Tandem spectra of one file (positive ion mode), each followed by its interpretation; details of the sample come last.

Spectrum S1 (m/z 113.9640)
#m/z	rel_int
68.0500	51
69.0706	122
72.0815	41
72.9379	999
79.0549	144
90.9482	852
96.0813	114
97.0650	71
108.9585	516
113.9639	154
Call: Reads as iron adduct ion (FeC2H4NO+). (p = 0.97). tR 22.2 min.

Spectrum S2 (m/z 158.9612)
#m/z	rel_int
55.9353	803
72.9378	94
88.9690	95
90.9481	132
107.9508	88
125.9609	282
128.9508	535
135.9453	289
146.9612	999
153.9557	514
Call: Reads as inorganic or metal-containing ion. (p = 0.80). tR 22.3 min.

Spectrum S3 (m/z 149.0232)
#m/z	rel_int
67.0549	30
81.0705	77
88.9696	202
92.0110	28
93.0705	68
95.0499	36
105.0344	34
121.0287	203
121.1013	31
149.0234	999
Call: Precursor loses CO to 121.0287, CO2 to 105.0344. Composition C8H5O3+; not identified further. A better scan would help confirm this. tR 22.4 min.

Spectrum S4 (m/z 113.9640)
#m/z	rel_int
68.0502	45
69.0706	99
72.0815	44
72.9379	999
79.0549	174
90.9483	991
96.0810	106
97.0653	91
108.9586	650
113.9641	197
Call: Reads as iron adduct ion (FeC2H4NO+). (p = 0.97). tR 22.4 min.

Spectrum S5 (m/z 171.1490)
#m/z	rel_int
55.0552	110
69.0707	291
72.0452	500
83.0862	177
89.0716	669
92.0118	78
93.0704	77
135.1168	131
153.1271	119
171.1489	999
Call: Tentatively 3-Cyclohexyl-1,1-dimethylurea, CN(C)C(=O)NC1CCCCC1 (C9H18N2O, [M+H]+). (p = 0.60). tR 22.5 min.
Structure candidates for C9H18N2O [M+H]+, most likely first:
3-Cyclohexyl-1,1-dimethylurea, CN(C)C(=O)NC1CCCCC1: 60%
none of these: 40%

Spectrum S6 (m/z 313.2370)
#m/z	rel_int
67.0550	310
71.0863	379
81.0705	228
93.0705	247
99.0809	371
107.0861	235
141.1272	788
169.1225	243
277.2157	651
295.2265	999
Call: Composition C18H33O4+; not identified further. (p = 1.00). tR 22.6 min.

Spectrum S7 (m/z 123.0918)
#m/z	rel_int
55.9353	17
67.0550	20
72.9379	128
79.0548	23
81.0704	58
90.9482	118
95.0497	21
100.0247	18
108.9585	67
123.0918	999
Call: Best ion formula, uncertain: C7H11N2+. The call may need more than this one scan. tR 22.6 min.

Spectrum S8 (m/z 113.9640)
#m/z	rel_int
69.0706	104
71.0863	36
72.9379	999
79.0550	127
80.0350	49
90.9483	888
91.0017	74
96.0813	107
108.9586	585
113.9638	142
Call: Reads as iron adduct ion (FeC2H4NO+). (p = 0.97). tR 22.6 min.

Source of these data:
MS platform: Q Exactive
Method: iterative inclusion list acquisition
Material: sewage sludge
Study: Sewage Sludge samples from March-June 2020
